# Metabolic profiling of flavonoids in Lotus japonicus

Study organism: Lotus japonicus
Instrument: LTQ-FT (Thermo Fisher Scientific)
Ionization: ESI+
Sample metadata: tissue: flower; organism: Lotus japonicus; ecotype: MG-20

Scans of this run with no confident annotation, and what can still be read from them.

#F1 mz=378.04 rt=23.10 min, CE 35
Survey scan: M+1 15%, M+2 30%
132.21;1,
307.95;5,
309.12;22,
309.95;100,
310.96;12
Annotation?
Tentative composition C15H17Cl3N3O2+. The selected precursor is its M+2 isotope peak.

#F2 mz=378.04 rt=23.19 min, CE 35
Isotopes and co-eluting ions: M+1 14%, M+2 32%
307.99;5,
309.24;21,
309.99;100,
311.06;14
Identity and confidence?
[M+H]+ of C15H16Cl3N3O2, probably Prochloraz, CCCN(CCOc1c(Cl)cc(Cl)cc1Cl)C(=O)n1ccnc1. The selected precursor is its M+2 isotope peak.

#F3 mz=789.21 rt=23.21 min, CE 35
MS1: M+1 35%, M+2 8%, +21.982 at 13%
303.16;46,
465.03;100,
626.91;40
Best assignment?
Tentative composition C33H41O22+. This scan alone may not settle the call.

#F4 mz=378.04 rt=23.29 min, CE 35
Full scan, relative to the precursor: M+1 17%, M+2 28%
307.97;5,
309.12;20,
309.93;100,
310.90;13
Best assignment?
Tentative composition C15H17Cl3N3O2+. The selected precursor is its M+2 isotope peak.

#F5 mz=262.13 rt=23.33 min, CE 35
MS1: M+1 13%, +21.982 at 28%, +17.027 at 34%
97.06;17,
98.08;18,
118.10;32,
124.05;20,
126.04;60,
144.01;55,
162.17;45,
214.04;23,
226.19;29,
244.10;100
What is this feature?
Tentative composition C11H20NO6+. The call may need more than this one scan.

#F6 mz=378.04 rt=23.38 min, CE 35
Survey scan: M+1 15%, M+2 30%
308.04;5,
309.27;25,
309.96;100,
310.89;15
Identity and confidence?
Tentative composition C15H17Cl3N3O2+. The selected precursor is its M+2 isotope peak.

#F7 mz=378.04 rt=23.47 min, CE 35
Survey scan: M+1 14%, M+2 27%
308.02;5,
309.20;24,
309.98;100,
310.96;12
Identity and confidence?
[M+H]+ of C15H16Cl3N3O2, probably Prochloraz, CCCN(CCOc1c(Cl)cc(Cl)cc1Cl)C(=O)n1ccnc1. The selected precursor is its M+2 isotope peak.

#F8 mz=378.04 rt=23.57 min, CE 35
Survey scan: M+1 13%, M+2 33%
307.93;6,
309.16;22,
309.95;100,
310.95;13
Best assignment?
Tentative composition C15H17Cl3N3O2+. The selected precursor is its M+2 isotope peak.

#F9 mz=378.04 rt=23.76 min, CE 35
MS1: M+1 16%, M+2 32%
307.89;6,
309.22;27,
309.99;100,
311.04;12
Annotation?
Tentative composition C15H17Cl3N3O2+. The selected precursor is its M+2 isotope peak.

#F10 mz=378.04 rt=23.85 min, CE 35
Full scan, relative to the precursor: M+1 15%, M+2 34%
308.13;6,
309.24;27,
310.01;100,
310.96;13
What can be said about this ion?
Tentative composition C15H17Cl3N3O2+. The selected precursor is its M+2 isotope peak.

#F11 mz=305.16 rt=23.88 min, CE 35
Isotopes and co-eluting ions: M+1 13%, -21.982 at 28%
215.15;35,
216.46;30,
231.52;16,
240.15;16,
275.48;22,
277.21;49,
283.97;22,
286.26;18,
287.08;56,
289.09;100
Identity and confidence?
Tentative composition C12H26NaO7+. The call may need more than this one scan.

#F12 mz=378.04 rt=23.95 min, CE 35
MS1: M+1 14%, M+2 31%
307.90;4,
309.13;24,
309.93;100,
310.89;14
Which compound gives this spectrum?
Tentative composition C15H17Cl3N3O2+. The selected precursor is its M+2 isotope peak.

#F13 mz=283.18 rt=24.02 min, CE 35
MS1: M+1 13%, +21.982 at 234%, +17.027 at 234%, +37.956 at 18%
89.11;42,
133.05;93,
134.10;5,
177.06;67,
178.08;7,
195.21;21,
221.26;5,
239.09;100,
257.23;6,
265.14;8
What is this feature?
Tentative composition C12H27O7+. The call may need more than this one scan.

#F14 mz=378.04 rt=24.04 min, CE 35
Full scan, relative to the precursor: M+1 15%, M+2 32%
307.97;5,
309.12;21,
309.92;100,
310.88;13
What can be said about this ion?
Tentative composition C15H17Cl3N3O2+. The selected precursor is its M+2 isotope peak.

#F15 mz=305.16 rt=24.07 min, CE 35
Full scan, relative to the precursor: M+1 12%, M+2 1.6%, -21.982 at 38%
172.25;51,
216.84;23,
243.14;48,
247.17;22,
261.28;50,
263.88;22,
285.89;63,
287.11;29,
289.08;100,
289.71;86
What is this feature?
Tentative composition C12H26NaO7+. The call may need more than this one scan.

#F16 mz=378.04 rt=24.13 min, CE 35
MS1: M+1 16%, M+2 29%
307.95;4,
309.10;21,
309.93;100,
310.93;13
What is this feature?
Tentative composition C15H17Cl3N3O2+. The selected precursor is its M+2 isotope peak.

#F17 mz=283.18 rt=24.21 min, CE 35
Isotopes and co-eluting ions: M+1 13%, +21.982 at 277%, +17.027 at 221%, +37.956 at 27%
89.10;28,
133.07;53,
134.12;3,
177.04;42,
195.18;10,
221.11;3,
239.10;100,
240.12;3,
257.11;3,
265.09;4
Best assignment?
Tentative composition C12H27O7+. The call may need more than this one scan.

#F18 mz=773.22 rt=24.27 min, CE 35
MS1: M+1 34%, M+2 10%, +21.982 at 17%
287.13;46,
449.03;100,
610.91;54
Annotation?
Composition C33H41O21+; not identified further. This scan alone may not settle the call.

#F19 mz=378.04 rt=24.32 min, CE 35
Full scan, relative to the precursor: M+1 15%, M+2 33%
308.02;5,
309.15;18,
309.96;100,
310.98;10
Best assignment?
Tentative composition C15H17Cl3N3O2+. The selected precursor is its M+2 isotope peak.

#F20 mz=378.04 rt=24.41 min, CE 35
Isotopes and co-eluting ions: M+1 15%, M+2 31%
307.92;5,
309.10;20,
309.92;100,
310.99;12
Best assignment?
Tentative composition C15H17Cl3N3O2+. The selected precursor is its M+2 isotope peak.

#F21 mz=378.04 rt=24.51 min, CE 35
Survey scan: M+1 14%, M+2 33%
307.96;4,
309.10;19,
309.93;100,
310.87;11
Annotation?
Tentative composition C15H17Cl3N3O2+. The selected precursor is its M+2 isotope peak.

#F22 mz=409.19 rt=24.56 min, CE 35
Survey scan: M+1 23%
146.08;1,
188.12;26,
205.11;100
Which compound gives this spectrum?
Tentative composition C22H25N4O4+. The call may need more than this one scan.
Candidates, with the chance of each: Tryptophan, NC(Cc1c[nH]c2ccccc12)C(=O)O as [2M+H]+ 0.25; NCC(=O)NC(Cc1ccccc1)C(=O)NC(Cc1c[nH]c2ccccc12)C(=O)O as [M+H]+ 0.03; none of these 0.72

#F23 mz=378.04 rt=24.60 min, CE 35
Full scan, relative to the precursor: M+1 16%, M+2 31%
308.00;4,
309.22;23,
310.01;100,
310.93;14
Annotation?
Tentative composition C15H17Cl3N3O2+. The selected precursor is its M+2 isotope peak.

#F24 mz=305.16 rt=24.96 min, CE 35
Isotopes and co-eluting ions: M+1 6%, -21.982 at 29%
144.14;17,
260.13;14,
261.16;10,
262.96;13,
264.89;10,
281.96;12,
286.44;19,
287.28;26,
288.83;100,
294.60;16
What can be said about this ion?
Tentative composition C14H25O7+. The call may need more than this one scan.

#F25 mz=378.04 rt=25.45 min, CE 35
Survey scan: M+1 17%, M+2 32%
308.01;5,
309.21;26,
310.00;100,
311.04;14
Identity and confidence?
Tentative composition C15H17Cl3N3O2+. The selected precursor is its M+2 isotope peak.

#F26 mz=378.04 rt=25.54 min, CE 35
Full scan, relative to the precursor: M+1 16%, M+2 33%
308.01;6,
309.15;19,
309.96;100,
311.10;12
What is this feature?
Tentative composition C15H17Cl3N3O2+. The selected precursor is its M+2 isotope peak.

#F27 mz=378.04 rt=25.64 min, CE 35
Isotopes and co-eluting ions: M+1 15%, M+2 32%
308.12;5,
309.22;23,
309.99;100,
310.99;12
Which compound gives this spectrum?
[M+H]+ of C15H16Cl3N3O2, probably Prochloraz, CCCN(CCOc1c(Cl)cc(Cl)cc1Cl)C(=O)n1ccnc1. The selected precursor is its M+2 isotope peak.

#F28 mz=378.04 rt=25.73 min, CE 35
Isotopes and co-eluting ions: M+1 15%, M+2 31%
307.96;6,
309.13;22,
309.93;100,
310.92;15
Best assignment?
Tentative composition C15H17Cl3N3O2+. The selected precursor is its M+2 isotope peak.

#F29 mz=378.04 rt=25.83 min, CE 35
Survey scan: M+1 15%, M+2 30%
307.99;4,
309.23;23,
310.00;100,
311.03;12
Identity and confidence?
Tentative composition C15H17Cl3N3O2+. The selected precursor is its M+2 isotope peak.

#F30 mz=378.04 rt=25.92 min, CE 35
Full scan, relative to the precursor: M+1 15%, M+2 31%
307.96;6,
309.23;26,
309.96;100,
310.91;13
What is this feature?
Tentative composition C15H17Cl3N3O2+. The selected precursor is its M+2 isotope peak.

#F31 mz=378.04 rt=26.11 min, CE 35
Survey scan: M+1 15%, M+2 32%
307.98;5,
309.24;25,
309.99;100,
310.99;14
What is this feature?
Tentative composition C15H17Cl3N3O2+. The selected precursor is its M+2 isotope peak.

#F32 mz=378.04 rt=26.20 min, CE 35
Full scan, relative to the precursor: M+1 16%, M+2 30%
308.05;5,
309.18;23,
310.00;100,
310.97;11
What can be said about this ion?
Tentative composition C15H17Cl3N3O2+. The selected precursor is its M+2 isotope peak.

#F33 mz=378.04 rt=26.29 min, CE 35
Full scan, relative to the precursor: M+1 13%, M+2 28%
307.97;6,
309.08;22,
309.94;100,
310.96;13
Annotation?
Tentative composition C15H17Cl3N3O2+. The selected precursor is its M+2 isotope peak.

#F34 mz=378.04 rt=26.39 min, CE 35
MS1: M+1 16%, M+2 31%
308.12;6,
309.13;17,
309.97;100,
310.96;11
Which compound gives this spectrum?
[M+H]+ of C15H16Cl3N3O2, probably Prochloraz, CCCN(CCOc1c(Cl)cc(Cl)cc1Cl)C(=O)n1ccnc1. The selected precursor is its M+2 isotope peak.
